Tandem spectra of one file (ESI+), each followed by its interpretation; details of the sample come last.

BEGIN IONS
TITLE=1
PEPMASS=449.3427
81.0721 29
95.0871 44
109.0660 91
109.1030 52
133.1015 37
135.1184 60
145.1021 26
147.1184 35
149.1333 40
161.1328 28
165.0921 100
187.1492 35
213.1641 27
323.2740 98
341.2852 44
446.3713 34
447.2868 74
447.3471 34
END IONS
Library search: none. Formula candidates: C31H45O2+ (77% of fragment height). If C31H45O2+: peaks explained: 341.2852 C24H37O+, 323.2740 C24H35+, 187.1492 C14H19+, 165.0921 C10H13O2+, 161.1328 C12H17+, 149.1333 C11H17+, 147.1184 C11H15+, 145.1021 C11H13+, 135.1184 C10H15+, 133.1015 C10H13+, 109.1030 C8H13+, 109.0660 C7H9O+, 95.0871 C7H11+. Elutes at 562 s.

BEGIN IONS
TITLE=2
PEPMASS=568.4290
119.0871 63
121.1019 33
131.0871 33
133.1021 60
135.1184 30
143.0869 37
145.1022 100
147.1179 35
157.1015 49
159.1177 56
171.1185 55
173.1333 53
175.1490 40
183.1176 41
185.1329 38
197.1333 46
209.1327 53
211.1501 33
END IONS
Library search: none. No formula scored well. Small ions: 173.1333 C13H17+, 171.1185 C13H15+, 159.1177 C12H15+, 147.1179 C11H15+, 145.1022 C11H13+, 143.0869 C11H11+, 135.1184 C10H15+, 133.1021 C10H13+, 131.0871 C10H11+, 121.1019 C9H13+, 119.0871 C9H11+. Elutes at 577 s.

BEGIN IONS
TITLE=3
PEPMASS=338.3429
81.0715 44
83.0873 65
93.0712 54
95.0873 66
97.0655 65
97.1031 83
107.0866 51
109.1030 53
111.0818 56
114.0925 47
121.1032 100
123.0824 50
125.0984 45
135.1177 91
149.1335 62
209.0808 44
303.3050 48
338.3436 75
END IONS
Likely formula C22H43NO ([M+H]+, ion C22H44NO+). Class: Fatty Acyls. Elutes at 578 s.
Peak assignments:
  338.3436 = precursor
  149.1335 = C11H17+ loss of C11H27NO
  135.1177 = C10H15+
  121.1032 = C9H13+
  114.0925 = C6H12NO+
  111.0818 = C7H11O+
  109.1030 = C8H13+
  107.0866 = C8H11+
  97.0655 = C6H9O+
  95.0873 = C7H11+
  93.0712 = C7H9+
  81.0715 = C6H9+

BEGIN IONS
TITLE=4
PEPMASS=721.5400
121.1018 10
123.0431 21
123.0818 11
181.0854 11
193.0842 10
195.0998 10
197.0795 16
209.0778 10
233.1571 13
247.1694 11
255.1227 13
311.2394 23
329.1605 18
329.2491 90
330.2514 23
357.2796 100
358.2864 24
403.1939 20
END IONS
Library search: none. No formula scored well. Small ions: 121.1018 C9H13+. Elutes at 582 s.

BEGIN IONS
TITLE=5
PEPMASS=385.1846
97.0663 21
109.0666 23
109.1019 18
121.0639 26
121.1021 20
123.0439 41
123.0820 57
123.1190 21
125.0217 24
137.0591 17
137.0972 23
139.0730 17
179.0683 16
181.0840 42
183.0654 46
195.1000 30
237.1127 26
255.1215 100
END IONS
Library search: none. Formula candidates: C17H30NaO8+ (86% of fragment height). Small ions: 121.1021 C9H13+, 109.1019 C8H13+, 109.0666 C7H9O+, 97.0663 C6H9O+. Elutes at 588 s.

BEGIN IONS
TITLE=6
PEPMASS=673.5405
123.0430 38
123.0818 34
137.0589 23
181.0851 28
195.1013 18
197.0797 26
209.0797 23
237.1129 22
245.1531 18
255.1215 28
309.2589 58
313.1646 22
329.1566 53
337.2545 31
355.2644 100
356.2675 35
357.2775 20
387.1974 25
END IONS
Best ion formula, uncertain: C42H73O6+. This scan alone may not settle the call. Elutes at 600 s.

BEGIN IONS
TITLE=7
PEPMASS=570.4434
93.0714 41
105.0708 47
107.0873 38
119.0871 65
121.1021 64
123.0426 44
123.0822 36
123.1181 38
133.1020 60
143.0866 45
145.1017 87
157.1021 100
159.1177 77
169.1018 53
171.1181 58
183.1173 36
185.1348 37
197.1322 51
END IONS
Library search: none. No formula scored well. Small ions: 171.1181 C13H15+, 159.1177 C12H15+, 157.1021 C12H13+, 145.1017 C11H13+, 143.0866 C11H11+, 133.1020 C10H13+, 123.1181 C9H15+, 121.1021 C9H13+, 119.0871 C9H11+, 107.0873 C8H11+, 105.0708 C8H9+, 93.0714 C7H9+. Elutes at 603 s.

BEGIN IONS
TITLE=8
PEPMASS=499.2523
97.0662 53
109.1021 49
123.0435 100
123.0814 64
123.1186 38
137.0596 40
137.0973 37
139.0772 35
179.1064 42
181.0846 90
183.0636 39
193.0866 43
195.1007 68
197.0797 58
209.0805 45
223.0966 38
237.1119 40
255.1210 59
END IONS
Best ion formula, uncertain: C23H40NaO10+. Elutes at 606 s.
Peak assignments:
  255.1210 = C11H20NaO5+
  237.1119 = C11H18NaO4+
  223.0966 = C10H16NaO4+
  209.0805 = C9H14NaO4+
  197.0797 = C8H14NaO4+
  195.1007 = C9H16NaO3+
  193.0866 = C11H13O3+
  183.0636 = C7H12NaO4+
  181.0846 = C8H14NaO3+
  179.1064 = C9H16NaO2+
  139.0772 = C8H11O2+
  137.0973 = C9H13O+
  123.1186 = C9H15+
  123.0435 = C5H8NaO2+
  109.1021 = C8H13+
  97.0662 = C6H9O+

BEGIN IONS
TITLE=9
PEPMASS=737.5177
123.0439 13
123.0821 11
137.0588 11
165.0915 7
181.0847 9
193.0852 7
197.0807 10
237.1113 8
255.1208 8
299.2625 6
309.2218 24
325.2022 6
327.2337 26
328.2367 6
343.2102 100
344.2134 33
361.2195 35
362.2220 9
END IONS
Best ion formula, uncertain: C40H74NaO10+. This ion alone may not settle the call. Elutes at 610 s.
Peak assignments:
  361.2195 = C25H29O2+
  299.2625 = C18H35O3+
  255.1208 = C11H20NaO5+
  237.1113 = C11H18NaO4+
  197.0807 = C8H14NaO4+
  193.0852 = C9H14NaO3+
  181.0847 = C8H14NaO3+
  165.0915 = C10H13O2+
  137.0588 = C6H10NaO2+

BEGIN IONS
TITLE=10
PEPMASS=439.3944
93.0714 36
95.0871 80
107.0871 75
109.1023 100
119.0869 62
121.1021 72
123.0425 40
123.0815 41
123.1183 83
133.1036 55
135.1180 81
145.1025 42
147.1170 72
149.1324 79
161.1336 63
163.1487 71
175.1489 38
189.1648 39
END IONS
Best ion formula, uncertain: C31H51O+. This scan alone may not settle the call. Elutes at 611 s.
Peak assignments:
  189.1648 = C14H21+
  175.1489 = C13H19+
  163.1487 = C12H19+
  161.1336 = C12H17+
  145.1025 = C11H13+
  135.1180 = C10H15+
  123.1183 = C9H15+
  121.1021 = C9H13+
  119.0869 = C9H11+
  109.1023 = C8H13+
  107.0871 = C8H11+
  95.0871 = C7H11+
  93.0714 = C7H9+

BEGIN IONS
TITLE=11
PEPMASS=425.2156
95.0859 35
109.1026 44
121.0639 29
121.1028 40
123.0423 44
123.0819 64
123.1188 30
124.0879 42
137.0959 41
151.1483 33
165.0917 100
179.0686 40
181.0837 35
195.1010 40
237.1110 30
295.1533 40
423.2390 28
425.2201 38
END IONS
Best ion formula, uncertain: C20H34NaO8+. This spectrum alone may not be enough to confirm it. Elutes at 613 s.
Peak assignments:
  425.2201 = precursor
  295.1533 = C14H24NaO5+ loss of C6H10O3
  237.1110 = C11H18NaO4+ loss of C9H16O4
  195.1010 = C9H16NaO3+
  179.0686 = C8H12NaO3+
  165.0917 = C10H13O2+
  123.1188 = C9H15+
  123.0423 = C5H8NaO2+
  121.1028 = C9H13+
  121.0639 = C6H10NaO+
  109.1026 = C8H13+
  95.0859 = C7H11+

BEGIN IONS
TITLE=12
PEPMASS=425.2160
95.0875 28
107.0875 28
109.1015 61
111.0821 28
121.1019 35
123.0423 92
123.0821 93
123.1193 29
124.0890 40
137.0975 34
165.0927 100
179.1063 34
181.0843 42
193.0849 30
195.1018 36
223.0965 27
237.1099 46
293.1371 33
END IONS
Best ion formula, uncertain: C20H34NaO8+. This spectrum alone may not be enough to confirm it. Elutes at 614 s.
Peak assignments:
  293.1371 = C14H22NaO5+ loss of C6H12O3
  223.0965 = C10H16NaO4+
  195.1018 = C9H16NaO3+
  193.0849 = C9H14NaO3+
  181.0843 = C8H14NaO3+
  179.1063 = C9H16NaO2+
  165.0927 = C10H13O2+
  137.0975 = C9H13O+
  123.0423 = C5H8NaO2+
  121.1019 = C9H13+
  111.0821 = C7H11O+
  109.1015 = C8H13+
  107.0875 = C8H11+

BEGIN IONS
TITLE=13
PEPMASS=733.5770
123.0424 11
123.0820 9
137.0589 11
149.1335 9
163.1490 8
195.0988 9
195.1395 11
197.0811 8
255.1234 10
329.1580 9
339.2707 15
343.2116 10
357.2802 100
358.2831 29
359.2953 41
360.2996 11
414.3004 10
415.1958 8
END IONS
Best ion formula, uncertain: C48H77O5+. Elutes at 615 s.
Peak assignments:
  359.2953 = C24H39O2+
  357.2802 = C24H37O2+
  339.2707 = C24H35O+
  329.1580 = C23H21O2+
  255.1234 = C13H19O5+
  195.1395 = C12H19O2+
  163.1490 = C12H19+
  149.1335 = C11H17+
Structure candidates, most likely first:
  0.09 CCC=CCC=CCC=CCC=CCC=CCCCCCCCC(=O)OC1CCC2(C)C(CCC3C2CC(O)C2(C)C(C(C)CCC(=O)O)CCC32)C1 as [M+H]+
  0.08 CC(CCC(=O)O)C1CCC2C3CCC4CC(OC(=O)CCC(C)C5CCC6C7CCC8CC(O)CCC8(C)C7CC(O)C56C)CCC4(C)C3CCC12C as [M+H-H2O]+
  0.05 CC(CCC(=O)OC1CCC2(C)C(C1)CC(O)C1C2CCC2(C)C(C(C)CCC(=O)O)CCC12)C1CCC2C3C(O)CC4CCCCC4(C)C3CCC12C as [M+H-H2O]+
  0.05 CC(CCC(=O)OC1CCC2(C)C(CCC3C2CC(O)C2(C)C(C(C)CCC(=O)O)CCC32)C1)C1CCC2C3CCC4CC(O)CCC4(C)C3CCC12C as [M+H-H2O]+
  0.04 CC(CCC(=O)OC1CCC2(C)C(C1)CC(O)C1C2CCC2(C)C(C(C)CCC(=O)O)CCC12)C1CCC2C3CCC4CC(O)CCC4(C)C3CCC12C as [M+H-H2O]+ (in silico)
  0.69 none of these

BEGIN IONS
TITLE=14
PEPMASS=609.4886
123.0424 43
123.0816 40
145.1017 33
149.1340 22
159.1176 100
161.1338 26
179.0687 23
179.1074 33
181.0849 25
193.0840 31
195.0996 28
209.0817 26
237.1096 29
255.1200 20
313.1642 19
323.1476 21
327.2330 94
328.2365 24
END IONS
Best ion formula, uncertain: C40H65O4+. Elutes at 619 s.
Peak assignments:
  327.2330 = C22H31O2+
  255.1200 = C20H15+
  209.0817 = C11H13O4+
  179.1074 = C11H15O2+
  161.1338 = C12H17+
  159.1176 = C12H15+
  149.1340 = C11H17+
  145.1017 = C11H13+

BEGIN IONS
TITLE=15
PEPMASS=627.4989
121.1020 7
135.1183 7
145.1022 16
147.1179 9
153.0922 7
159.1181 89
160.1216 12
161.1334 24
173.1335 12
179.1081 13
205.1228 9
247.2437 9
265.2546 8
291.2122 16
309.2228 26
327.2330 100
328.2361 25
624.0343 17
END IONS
Best ion formula, uncertain: C40H67O5+. Elutes at 619 s.
Peak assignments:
  327.2330 = C22H31O2+
  309.2228 = C22H29O+
  291.2122 = C22H27+
  265.2546 = C18H33O+
  247.2437 = C18H31+
  205.1228 = C13H17O2+
  179.1081 = C11H15O2+
  173.1335 = C13H17+
  161.1334 = C12H17+
  159.1181 = C12H15+
  153.0922 = C9H13O2+
  147.1179 = C11H15+
  145.1022 = C11H13+
  135.1183 = C10H15+
  121.1020 = C9H13+

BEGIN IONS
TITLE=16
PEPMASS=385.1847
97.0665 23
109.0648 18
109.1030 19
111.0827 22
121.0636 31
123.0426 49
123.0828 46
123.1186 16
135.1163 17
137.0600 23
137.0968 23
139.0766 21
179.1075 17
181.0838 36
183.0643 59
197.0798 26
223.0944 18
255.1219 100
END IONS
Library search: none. No formula scored well. Small ions: 123.1186 C9H15+, 109.1030 C8H13+, 97.0665 C6H9O+. Elutes at 620 s.

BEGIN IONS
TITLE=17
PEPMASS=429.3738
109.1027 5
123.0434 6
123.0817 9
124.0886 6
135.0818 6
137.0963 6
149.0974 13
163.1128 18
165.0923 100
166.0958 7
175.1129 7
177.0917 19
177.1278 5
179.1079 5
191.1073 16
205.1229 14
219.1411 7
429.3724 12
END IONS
Likely formula C29H48O2 ([M+H]+, ion C29H49O2+). Class: Prenol lipids. Elutes at 623 s.
Peak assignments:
  429.3724 = precursor
  219.1411 = C14H19O2+
  205.1229 = C13H17O2+
  191.1073 = C12H15O2+
  179.1079 = C11H15O2+
  177.1278 = C12H17O+
  177.0917 = C11H13O2+
  175.1129 = C12H15O+
  165.0923 = C10H13O2+
  163.1128 = C11H15O+
  149.0974 = C10H13O+
  137.0963 = C9H13O+
  135.0818 = C9H11O+
  109.1027 = C8H13+
Structure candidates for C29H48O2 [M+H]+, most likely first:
  0.30 C=C(C)CCCC(C)CCCC(C)CCCC1(C)CCc2c(C)c(O)c(C)c(C)c2O1
  0.03 C=C(C)C(CCC(C)CCCC(C)C)CCC1(C)CCc2c(C)c(O)c(C)c(C)c2O1
  0.67 none of these

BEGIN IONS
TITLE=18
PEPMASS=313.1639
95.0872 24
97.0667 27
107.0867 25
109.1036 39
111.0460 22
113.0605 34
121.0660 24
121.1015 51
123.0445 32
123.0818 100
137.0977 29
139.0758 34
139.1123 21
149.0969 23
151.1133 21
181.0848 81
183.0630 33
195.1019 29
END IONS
Best ion formula, uncertain: C16H25O6+. This spectrum alone may not be enough to confirm it. Elutes at 623 s.
Peak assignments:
  151.1133 = C10H15O+ loss of C6H10O5
  149.0969 = C10H13O+ loss of C6H12O5
  139.1123 = C9H15O+ loss of C7H10O5
  139.0758 = C8H11O2+ loss of C8H14O4
  137.0977 = C9H13O+ loss of C7H12O5
  123.0445 = C7H7O2+ loss of C9H18O4
  121.1015 = C9H13+ loss of C7H12O6
  121.0660 = C8H9O+ loss of C8H16O5
  113.0605 = C6H9O2+
  111.0460 = C6H7O2+
  107.0867 = C8H11+
  95.0872 = C7H11+

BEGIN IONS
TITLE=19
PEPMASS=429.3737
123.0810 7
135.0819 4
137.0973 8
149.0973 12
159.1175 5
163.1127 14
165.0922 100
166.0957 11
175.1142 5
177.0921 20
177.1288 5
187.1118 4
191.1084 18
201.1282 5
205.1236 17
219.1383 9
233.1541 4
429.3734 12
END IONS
Likely formula C29H48O2 ([M+H]+, ion C29H49O2+). Class: Prenol lipids. Elutes at 624 s.
Peak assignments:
  429.3734 = precursor
  233.1541 = C15H21O2+ loss of C14H28
  205.1236 = C13H17O2+
  201.1282 = C14H17O+
  191.1084 = C12H15O2+
  177.1288 = C12H17O+
  177.0921 = C11H13O2+
  175.1142 = C12H15O+
  165.0922 = C10H13O2+
  163.1127 = C11H15O+
  159.1175 = C12H15+
  149.0973 = C10H13O+
  137.0973 = C9H13O+
  135.0819 = C9H11O+
Structure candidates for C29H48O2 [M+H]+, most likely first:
  0.30 C=C(C)CCCC(C)CCCC(C)CCCC1(C)CCc2c(C)c(O)c(C)c(C)c2O1
  0.03 C=C(C)C(CCC(C)CCCC(C)C)CCC1(C)CCc2c(C)c(O)c(C)c(C)c2O1
  0.67 none of these

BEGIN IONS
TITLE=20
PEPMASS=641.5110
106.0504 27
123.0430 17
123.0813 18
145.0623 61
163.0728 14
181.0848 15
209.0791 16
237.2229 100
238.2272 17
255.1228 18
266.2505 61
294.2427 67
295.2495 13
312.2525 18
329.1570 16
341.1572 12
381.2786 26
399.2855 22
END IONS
Likely formula C36H68N2O7 ([M+H]+, ion C36H69N2O7+). Class: Carboxylic acids and derivatives. Elutes at 631 s.
Peak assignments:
  381.2786 = C21H37N2O4+
  266.2505 = C17H32NO+
  237.2229 = C16H29O+
  209.0791 = C6H13N2O6+
  163.0728 = C5H11N2O4+
  145.0623 = C5H9N2O3+
  106.0504 = C3H8NO3+
Structure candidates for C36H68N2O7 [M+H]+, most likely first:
  0.23 NAGlySer 15:0/16:0, CCCCCCCCCCCCCCC(=O)OC(CCCCCCCC)CCCCCCC(=O)NCC(=O)NC(CO)C(=O)O
  0.18 CC(C)CCCCCCCCCCCC(=O)OC(CCCCCCCCCCC(C)C)CC(=O)NCC(=O)NC(CO)C(=O)O
  0.11 Topostin D (D640), CCCCCCCCCCCCCC(CC(=O)NCC(=O)NC(CO)C(=O)O)OC(=O)CCCCCCCCCCCC(C)C
  0.48 none of these

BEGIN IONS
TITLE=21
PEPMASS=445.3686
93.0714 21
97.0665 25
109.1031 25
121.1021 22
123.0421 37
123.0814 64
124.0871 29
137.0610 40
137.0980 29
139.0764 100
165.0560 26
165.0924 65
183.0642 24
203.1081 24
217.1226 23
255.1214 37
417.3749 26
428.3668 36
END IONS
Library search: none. Formula candidates: C29H49O3+ (68% of fragment height). If C29H49O3+: fragments: 417.3749 C28H49O2+, 203.1081 C13H15O2+, 165.0924 C10H13O2+, 165.0560 C9H9O3+, 139.0764 C8H11O2+, 137.0980 C9H13O+, 137.0610 C8H9O2+, 121.1021 C9H13+, 109.1031 C8H13+, 97.0665 C6H9O+, 93.0714 C7H9+. Mass differences fit CO to 417.3749. Elutes at 633 s.

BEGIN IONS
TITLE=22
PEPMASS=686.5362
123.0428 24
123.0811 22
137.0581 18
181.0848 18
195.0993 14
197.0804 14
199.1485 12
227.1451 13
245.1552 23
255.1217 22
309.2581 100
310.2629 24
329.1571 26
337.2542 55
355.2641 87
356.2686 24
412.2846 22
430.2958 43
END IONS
Ion formula C42H72NO6+; adduct and structure open. Elutes at 636 s.

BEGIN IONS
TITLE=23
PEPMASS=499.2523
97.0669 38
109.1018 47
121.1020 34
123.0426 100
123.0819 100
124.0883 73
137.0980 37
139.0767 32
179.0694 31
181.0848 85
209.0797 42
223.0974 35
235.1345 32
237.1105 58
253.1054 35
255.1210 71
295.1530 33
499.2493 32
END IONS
Best ion formula, uncertain: C23H40NaO10+. Elutes at 636 s.
Peak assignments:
  295.1530 = C14H24NaO5+
  255.1210 = C11H20NaO5+
  253.1054 = C11H18NaO5+
  237.1105 = C11H18NaO4+
  235.1345 = C14H19O3+
  223.0974 = C12H15O4+
  209.0797 = C9H14NaO4+
  181.0848 = C8H14NaO3+
  179.0694 = C8H12NaO3+
  139.0767 = C8H11O2+
  137.0980 = C9H13O+
  123.0426 = C5H8NaO2+
  121.1020 = C9H13+
  109.1018 = C8H13+

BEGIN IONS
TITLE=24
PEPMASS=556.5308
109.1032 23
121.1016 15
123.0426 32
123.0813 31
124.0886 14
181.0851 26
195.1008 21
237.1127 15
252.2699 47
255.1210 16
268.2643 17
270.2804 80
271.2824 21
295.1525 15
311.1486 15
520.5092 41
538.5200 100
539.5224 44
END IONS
Ion formula C34H70NO4+; adduct and structure open. Elutes at 638 s.

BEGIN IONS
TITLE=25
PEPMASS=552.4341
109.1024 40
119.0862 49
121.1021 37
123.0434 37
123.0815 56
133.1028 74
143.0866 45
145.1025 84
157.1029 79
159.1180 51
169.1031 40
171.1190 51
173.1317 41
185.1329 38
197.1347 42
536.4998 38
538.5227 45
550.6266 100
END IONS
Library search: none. No formula scored well. Small ions: 171.1190 C13H15+, 169.1031 C13H13+, 159.1180 C12H15+, 157.1029 C12H13+, 145.1025 C11H13+, 143.0866 C11H11+, 133.1028 C10H13+, 121.1021 C9H13+, 119.0862 C9H11+, 109.1024 C8H13+. Elutes at 639 s.

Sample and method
Study organism: Homo sapiens
Instrument: maXis
Method: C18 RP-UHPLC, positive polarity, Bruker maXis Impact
Extract: ethanol
Project: CIAO C18-LC-MS/MS Positive Polarity
MassIVE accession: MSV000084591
